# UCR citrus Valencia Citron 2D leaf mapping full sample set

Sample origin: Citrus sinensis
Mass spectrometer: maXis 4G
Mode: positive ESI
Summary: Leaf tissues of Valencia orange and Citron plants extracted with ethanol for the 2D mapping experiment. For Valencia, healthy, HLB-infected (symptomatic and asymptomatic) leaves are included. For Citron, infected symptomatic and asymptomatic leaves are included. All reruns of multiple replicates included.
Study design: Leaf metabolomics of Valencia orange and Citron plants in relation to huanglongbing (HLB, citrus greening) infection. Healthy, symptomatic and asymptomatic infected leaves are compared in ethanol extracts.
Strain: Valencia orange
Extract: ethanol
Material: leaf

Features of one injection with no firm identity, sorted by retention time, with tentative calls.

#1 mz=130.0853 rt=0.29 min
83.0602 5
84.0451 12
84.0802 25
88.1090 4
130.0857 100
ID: Mass differences fit CH2O2 to 84.0802. Likely formula C6H11NO2 ([M+H]+, ion C6H12NO2+). Class: Carboxylic acids and derivatives. (p = 0.75).
Chance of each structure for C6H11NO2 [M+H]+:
  cycloleucine, NC1(C(=O)O)CCCC1: 16%
  Pipecolic acid, O=C(O)C1CCCCN1: 6%
  N-Methyl-L-proline, CN1CCCC1C(=O)O: 6%
  not listed: 72%

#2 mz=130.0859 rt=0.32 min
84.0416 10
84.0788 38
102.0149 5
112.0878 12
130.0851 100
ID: Ion formula C6H12NO2+; adduct and structure open. A better scan would help confirm this.

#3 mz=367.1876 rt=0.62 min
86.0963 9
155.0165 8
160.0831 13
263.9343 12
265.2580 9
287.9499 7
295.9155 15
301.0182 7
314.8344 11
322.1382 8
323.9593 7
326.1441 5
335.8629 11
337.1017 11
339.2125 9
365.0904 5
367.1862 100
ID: Ion formula C18H27N2O6+; adduct and structure open. A better scan would help confirm this.
